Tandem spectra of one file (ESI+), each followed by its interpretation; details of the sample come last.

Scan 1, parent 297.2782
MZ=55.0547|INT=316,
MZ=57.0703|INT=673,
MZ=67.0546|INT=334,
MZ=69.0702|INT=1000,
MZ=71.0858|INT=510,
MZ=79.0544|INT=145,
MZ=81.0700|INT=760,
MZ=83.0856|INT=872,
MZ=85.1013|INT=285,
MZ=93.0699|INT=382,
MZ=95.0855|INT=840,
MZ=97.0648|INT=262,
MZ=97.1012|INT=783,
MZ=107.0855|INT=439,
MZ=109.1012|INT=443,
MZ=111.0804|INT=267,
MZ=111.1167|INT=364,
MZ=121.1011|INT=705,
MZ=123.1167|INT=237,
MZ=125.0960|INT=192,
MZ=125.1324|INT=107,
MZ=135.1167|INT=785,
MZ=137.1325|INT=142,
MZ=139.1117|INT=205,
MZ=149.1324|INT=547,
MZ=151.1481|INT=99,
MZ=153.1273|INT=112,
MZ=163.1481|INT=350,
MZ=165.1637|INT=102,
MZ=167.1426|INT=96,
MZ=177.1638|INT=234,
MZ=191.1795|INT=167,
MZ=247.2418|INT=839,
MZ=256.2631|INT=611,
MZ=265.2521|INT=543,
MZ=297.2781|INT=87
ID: Tentatively the lipid FA 18:1 methyl ester (C19H36O2, [M+H]+). RT 8.0 min.
Fragment ions: 297.2781 C19H37O2+ precursor; 265.2521 C18H33O+ (CH4O lost); 247.2418 C18H31+ (CH6O2 lost); 167.1426 C11H19O+; 165.1637 C12H21+; 163.1481 C12H19+; 153.1273 C10H17O+; 151.1481 C11H19+; 149.1324 C11H17+; 139.1117 C9H15O+; 137.1325 C10H17+; 135.1167 C10H15+; 125.1324 C9H17+; 125.0960 C8H13O+; 123.1167 C9H15+; 121.1011 C9H13+; 111.1167 C8H15+; 111.0804 C7H11O+; 109.1012 C8H13+; 107.0855 C8H11+; 97.1012 C7H13+; 97.0648 C6H9O+; 95.0855 C7H11+; 93.0699 C7H9+; 85.1013 C6H13+; 83.0856 C6H11+; 81.0700 C6H9+; 79.0544 C6H7+; 71.0858 C5H11+; 69.0702 C5H9+; 67.0546 C5H7+; 57.0703 C4H9+; 55.0547 C4H7+

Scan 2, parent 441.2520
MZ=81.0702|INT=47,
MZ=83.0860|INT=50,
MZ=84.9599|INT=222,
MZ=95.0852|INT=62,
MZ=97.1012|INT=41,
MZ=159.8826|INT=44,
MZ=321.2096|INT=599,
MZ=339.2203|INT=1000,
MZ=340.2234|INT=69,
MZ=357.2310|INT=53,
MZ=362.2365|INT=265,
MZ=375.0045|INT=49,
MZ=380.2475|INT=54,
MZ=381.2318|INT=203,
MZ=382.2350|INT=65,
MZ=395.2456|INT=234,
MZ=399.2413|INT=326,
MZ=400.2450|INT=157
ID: Precursor loses C2H2O to 399.2413, CH2O2 to 395.2456, C2H4O2 to 381.2318. By mass alone: 95.0852 C7H11+. RT 8.0 min.

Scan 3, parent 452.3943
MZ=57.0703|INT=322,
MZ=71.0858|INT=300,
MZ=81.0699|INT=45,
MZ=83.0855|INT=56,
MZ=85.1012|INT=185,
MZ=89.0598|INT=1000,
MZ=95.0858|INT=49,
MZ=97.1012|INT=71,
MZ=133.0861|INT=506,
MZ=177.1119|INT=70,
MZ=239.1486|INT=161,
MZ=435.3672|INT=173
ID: Tentatively CCCCCCCCCCCCCCOCCOCCOCCOCCOCCO or a related isomer (C24H50O6, [M+NH4]+). Class: Organooxygen compounds. RT 8.0 min.
Fragment ions: 435.3672 C24H51O6+ (NH3 lost); 239.1486 C10H23O6+; 97.1012 C7H13+; 95.0858 C7H11+; 85.1012 C6H13+; 83.0855 C6H11+; 81.0699 C6H9+; 71.0858 C5H11+; 57.0703 C4H9+
Structure candidates for C24H50O6 [M+NH4]+, most likely first: CCCCCCCCCCCCCCOCCOCCOCCOCCOCCO: 0.54; none of these: 0.46

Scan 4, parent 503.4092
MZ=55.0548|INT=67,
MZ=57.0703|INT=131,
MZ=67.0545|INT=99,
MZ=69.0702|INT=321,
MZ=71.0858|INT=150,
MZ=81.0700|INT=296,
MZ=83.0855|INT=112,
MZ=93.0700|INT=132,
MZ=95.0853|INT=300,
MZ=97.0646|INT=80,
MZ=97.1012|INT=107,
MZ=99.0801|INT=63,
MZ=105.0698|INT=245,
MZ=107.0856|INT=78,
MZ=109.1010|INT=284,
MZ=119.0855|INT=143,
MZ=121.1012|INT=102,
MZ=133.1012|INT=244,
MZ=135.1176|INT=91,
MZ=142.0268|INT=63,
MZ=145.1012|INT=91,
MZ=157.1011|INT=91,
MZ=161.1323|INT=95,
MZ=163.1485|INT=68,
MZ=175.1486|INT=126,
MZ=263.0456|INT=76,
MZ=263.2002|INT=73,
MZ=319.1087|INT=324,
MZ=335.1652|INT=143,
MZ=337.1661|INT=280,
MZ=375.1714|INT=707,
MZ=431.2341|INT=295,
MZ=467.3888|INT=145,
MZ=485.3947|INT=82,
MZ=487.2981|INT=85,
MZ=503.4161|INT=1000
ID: Precursor loses 2 H2O to 467.3888. By mass alone: 163.1485 C12H19+, 161.1323 C12H17+, 157.1011 C12H13+, 145.1012 C11H13+, 133.1012 C10H13+, 121.1012 C9H13+, 119.0855 C9H11+, 109.1010 C8H13+, 107.0856 C8H11+, 105.0698 C8H9+, 97.1012 C7H13+, 97.0646 C6H9O+, 95.0853 C7H11+, 93.0700 C7H9+, 83.0855 C6H11+, 81.0700 C6H9+, 71.0858 C5H11+, 69.0702 C5H9+, 67.0545 C5H7+, 57.0703 C4H9+, 55.0548 C4H7+. RT 7.9 min.

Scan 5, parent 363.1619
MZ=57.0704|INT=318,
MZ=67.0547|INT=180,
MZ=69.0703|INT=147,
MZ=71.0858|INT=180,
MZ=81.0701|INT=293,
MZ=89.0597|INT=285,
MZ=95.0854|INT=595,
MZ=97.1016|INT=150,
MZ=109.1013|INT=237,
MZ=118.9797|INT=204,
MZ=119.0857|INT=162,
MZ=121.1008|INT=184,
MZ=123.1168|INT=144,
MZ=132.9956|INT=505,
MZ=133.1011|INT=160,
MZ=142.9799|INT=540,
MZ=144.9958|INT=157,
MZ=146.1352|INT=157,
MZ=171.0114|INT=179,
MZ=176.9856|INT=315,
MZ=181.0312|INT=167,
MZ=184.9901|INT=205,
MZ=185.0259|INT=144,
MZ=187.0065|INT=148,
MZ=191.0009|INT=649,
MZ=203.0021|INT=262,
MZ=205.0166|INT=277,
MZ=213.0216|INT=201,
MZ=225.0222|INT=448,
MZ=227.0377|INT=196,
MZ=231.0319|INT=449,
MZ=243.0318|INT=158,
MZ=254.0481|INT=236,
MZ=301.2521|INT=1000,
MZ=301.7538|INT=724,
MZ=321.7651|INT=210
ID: By mass alone: 133.1011 C10H13+, 123.1168 C9H15+, 121.1008 C9H13+, 119.0857 C9H11+, 109.1013 C8H13+, 97.1016 C7H13+, 95.0854 C7H11+, 89.0597 C4H9O2+, 81.0701 C6H9+, 71.0858 C5H11+, 69.0703 C5H9+, 67.0547 C5H7+, 57.0704 C4H9+. Often a marker: 89.0597 (polyethylene glycol unit); isomers are possible. RT 7.9 min.

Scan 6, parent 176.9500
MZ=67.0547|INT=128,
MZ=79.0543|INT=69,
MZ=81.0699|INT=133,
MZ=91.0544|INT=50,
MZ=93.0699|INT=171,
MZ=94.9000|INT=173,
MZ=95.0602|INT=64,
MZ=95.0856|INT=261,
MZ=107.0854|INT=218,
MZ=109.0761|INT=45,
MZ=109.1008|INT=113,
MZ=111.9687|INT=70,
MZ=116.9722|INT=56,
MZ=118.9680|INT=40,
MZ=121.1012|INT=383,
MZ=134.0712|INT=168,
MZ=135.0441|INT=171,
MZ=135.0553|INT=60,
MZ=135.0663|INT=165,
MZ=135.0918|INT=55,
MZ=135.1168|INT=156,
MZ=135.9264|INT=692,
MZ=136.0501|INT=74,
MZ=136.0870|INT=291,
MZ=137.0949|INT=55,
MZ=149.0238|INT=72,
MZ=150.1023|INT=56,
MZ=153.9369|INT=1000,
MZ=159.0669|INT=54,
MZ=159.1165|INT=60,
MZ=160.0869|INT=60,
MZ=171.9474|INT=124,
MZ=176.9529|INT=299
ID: Not annotated. RT 7.9 min.

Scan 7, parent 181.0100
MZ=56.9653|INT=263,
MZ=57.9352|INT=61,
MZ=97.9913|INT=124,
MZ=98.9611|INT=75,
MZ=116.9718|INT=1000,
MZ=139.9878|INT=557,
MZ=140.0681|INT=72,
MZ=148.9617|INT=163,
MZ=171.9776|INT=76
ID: Likely inorganic or metal-containing ion. RT 7.9 min.

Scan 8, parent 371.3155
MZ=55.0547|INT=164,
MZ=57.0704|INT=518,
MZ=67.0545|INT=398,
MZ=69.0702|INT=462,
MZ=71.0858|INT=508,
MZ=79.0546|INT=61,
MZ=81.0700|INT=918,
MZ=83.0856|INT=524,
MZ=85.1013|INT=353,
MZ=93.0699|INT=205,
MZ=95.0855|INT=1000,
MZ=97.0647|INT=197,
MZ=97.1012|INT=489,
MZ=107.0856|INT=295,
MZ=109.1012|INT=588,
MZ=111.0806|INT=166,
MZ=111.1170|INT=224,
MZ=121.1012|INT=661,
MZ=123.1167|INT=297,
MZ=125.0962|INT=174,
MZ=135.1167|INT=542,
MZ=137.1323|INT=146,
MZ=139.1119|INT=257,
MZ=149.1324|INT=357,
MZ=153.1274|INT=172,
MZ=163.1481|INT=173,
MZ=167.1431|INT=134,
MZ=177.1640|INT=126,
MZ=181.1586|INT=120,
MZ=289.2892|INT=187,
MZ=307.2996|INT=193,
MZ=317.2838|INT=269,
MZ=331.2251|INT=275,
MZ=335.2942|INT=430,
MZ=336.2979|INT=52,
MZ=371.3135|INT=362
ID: Likely Docosanedioate, O=C(O)CCCCCCCCCCCCCCCCCCCCC(=O)O or a close isomer (C22H42O4, [M+H]+). Class: Fatty Acyls. RT 7.9 min.
Fragment ions: 371.3135 C22H43O4+ precursor; 335.2942 C22H39O2+ (2 H2O lost); 317.2838 C22H37O+ (3 H2O lost); 307.2996 C21H39O+ (CH2O2 + H2O lost); 289.2892 C21H37+ (CH6O4 lost); 181.1586 C12H21O+; 177.1640 C13H21+; 167.1431 C11H19O+; 163.1481 C12H19+; 153.1274 C10H17O+; 149.1324 C11H17+; 139.1119 C9H15O+; 137.1323 C10H17+; 135.1167 C10H15+; 125.0962 C8H13O+; 123.1167 C9H15+; 121.1012 C9H13+; 111.1170 C8H15+; 111.0806 C7H11O+; 109.1012 C8H13+; 107.0856 C8H11+; 97.1012 C7H13+; 97.0647 C6H9O+; 95.0855 C7H11+; 93.0699 C7H9+; 85.1013 C6H13+; 83.0856 C6H11+; 81.0700 C6H9+; 79.0546 C6H7+; 71.0858 C5H11+; 69.0702 C5H9+; 67.0545 C5H7+; 57.0704 C4H9+; 55.0547 C4H7+
Structure candidates for C22H42O4 [M+H]+, most likely first: Docosanedioate, O=C(O)CCCCCCCCCCCCCCCCCCCCC(=O)O: 0.70; none of these: 0.30

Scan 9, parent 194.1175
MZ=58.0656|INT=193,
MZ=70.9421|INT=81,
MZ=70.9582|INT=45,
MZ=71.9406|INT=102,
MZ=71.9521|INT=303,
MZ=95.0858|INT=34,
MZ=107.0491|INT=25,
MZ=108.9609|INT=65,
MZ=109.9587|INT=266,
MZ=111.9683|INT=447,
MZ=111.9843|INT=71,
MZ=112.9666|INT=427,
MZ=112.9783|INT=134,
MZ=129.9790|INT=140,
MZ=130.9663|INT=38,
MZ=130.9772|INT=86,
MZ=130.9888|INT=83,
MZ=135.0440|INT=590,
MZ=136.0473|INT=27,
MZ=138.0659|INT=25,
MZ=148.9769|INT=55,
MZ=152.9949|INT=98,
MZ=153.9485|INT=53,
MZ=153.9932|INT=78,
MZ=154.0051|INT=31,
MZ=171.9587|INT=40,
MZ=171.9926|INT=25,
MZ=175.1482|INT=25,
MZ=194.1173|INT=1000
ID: The ion is C11H16NO2+. A better scan would help confirm this. Some main peaks are unassigned, so the spectrum may be mixed. RT 7.9 min.

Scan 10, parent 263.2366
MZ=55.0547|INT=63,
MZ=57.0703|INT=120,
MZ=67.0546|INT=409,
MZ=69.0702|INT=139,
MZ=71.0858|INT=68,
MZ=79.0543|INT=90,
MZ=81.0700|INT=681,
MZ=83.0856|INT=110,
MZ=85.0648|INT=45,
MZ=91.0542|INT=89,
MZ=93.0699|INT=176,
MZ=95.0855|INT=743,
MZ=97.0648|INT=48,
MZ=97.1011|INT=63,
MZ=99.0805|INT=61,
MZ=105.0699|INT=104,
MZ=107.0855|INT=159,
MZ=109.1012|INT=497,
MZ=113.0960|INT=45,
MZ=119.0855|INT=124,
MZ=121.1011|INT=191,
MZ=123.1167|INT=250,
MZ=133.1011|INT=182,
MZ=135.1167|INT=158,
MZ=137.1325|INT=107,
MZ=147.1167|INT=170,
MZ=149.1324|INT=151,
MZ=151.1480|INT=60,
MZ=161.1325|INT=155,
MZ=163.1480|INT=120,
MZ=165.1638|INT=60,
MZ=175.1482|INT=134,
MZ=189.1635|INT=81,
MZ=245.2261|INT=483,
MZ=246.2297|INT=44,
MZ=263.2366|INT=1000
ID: The ion is C18H31O+. RT 7.9 min.
Fragment ions: 263.2366 C18H31O+ precursor; 245.2261 C18H29+ (H2O lost); 189.1635 C14H21+ (C4H10O lost); 175.1482 C13H19+ (C5H12O lost); 165.1638 C12H21+ (C6H10O lost); 163.1480 C12H19+; 161.1325 C12H17+; 151.1480 C11H19+; 149.1324 C11H17+; 147.1167 C11H15+; 137.1325 C10H17+; 135.1167 C10H15+; 133.1011 C10H13+; 123.1167 C9H15+; 121.1011 C9H13+; 119.0855 C9H11+; 113.0960 C7H13O+; 109.1012 C8H13+; 107.0855 C8H11+; 105.0699 C8H9+; 99.0805 C6H11O+; 97.1011 C7H13+; 97.0648 C6H9O+; 95.0855 C7H11+; 93.0699 C7H9+; 91.0542 C7H7+; 85.0648 C5H9O+; 83.0856 C6H11+; 81.0700 C6H9+; 79.0543 C6H7+; 71.0858 C5H11+; 69.0702 C5H9+; 67.0546 C5H7+; 57.0703 C4H9+; 55.0547 C4H7+

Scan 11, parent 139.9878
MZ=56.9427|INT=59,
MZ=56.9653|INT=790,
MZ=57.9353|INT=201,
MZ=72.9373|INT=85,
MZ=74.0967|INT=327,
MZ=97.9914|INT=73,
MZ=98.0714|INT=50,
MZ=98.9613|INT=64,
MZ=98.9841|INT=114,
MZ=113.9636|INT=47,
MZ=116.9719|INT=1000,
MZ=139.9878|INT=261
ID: Likely inorganic or metal-containing ion. RT 7.9 min.

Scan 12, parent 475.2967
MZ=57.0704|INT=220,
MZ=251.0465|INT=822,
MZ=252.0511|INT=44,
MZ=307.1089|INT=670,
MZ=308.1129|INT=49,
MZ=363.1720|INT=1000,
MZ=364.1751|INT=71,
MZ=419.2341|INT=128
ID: Likely formula C28H43O4P ([M+H]+, ion C28H44O4P+). Class: Organic phosphoric acids and derivatives. RT 7.9 min.
Fragment ions: 419.2341 C24H36O4P+ (C4H8 lost); 363.1720 C20H28O4P+; 307.1089 C16H20O4P+; 251.0465 C12H12O4P+; 57.0704 C4H9+
Structure candidates for C28H43O4P [M+H]+, most likely first: bis(2,4-ditert-butylphenyl) hydrogen phosphate, CC(C)(C)c1ccc(OP(=O)(O)Oc2ccc(C(C)(C)C)cc2C(C)(C)C)c(C(C)(C)C)c1: 0.30; bis(2,6-ditert-butylphenyl) hydrogen phosphate, CC(C)(C)c1cccc(C(C)(C)C)c1OP(=O)(O)Oc1c(C(C)(C)C)cccc1C(C)(C)C: 0.07; CC(C)(C)CC(C)(C)c1ccc(OP(=O)(O)Oc2ccc(C(C)(C)CC(C)(C)C)cc2)cc1: 0.04; bis(3,5-ditert-butylphenyl) hydrogen phosphate, CC(C)(C)c1cc(OP(=O)(O)Oc2cc(C(C)(C)C)cc(C(C)(C)C)c2)cc(C(C)(C)C)c1: 0.03; none of these: 0.56

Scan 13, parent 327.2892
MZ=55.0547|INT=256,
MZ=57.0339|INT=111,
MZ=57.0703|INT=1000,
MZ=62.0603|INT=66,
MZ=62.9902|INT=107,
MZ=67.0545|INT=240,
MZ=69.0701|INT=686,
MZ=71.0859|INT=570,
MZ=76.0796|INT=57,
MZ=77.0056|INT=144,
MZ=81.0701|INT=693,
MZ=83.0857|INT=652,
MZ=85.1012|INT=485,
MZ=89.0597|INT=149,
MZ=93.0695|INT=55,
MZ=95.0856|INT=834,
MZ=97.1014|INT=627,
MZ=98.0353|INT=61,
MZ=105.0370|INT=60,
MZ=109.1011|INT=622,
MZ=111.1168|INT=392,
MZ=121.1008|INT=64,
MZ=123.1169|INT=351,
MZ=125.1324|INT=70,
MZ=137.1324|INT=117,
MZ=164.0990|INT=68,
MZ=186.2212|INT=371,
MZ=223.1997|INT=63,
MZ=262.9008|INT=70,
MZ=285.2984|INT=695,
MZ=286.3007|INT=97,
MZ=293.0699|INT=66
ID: Tentatively the lipid MG 17:0 (C20H40O4, [M+H-H2O]+). RT 8.0 min.
Fragment ions: 137.1324 C10H17+; 125.1324 C9H17+; 123.1169 C9H15+; 121.1008 C9H13+; 111.1168 C8H15+; 109.1011 C8H13+; 97.1014 C7H13+; 95.0856 C7H11+; 93.0695 C7H9+; 85.1012 C6H13+; 83.0857 C6H11+; 81.0701 C6H9+; 71.0859 C5H11+; 69.0701 C5H9+; 67.0545 C5H7+; 57.0703 C4H9+; 57.0339 C3H5O+; 55.0547 C4H7+

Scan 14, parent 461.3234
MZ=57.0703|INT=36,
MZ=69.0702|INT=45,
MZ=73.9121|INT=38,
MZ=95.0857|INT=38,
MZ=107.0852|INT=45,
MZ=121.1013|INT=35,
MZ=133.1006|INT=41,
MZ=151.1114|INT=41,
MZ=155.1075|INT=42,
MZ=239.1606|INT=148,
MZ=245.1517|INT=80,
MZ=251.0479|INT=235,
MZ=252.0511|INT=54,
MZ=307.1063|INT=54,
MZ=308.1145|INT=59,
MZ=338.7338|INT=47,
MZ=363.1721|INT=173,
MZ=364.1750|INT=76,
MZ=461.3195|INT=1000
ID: By mass alone: 133.1006 C10H13+, 121.1013 C9H13+, 107.0852 C8H11+, 95.0857 C7H11+, 69.0702 C5H9+, 57.0703 C4H9+. RT 7.9 min.

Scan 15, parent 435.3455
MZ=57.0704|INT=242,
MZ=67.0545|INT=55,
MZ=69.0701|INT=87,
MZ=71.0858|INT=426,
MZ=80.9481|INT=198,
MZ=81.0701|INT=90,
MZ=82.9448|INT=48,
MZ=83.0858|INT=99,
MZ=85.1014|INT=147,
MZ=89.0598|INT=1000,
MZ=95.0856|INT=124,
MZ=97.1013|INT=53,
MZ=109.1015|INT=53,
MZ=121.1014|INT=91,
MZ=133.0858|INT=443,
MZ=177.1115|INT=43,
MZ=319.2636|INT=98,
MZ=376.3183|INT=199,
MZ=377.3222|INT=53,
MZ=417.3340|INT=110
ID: Best ion formula, uncertain: C27H47O4+. RT 7.9 min.
Fragment ions: 319.2636 C21H35O2+; 121.1014 C9H13+; 109.1015 C8H13+; 97.1013 C7H13+; 95.0856 C7H11+; 85.1014 C6H13+; 83.0858 C6H11+; 81.0701 C6H9+; 71.0858 C5H11+; 69.0701 C5H9+; 67.0545 C5H7+; 57.0704 C4H9+

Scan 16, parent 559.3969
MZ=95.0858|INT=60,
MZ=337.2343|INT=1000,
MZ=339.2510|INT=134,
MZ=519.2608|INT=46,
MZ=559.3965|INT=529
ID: Formula candidates: C32H56NaO6+, score 0.14. By mass alone: 95.0858 C7H11+. RT 7.9 min.

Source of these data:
Sample origin: Mus musculus
Instrument: Q Exactive
Preparation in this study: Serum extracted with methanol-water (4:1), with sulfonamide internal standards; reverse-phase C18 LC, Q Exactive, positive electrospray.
Sample: health: healthy; treatment: control (no sleep deprivation); material: serum; method: C18 reverse phase, positive mode, Q Exactive; strain: C57BL/6N; extract: methanol-water (4:1)
Project: ONR Primary - plasma
MassIVE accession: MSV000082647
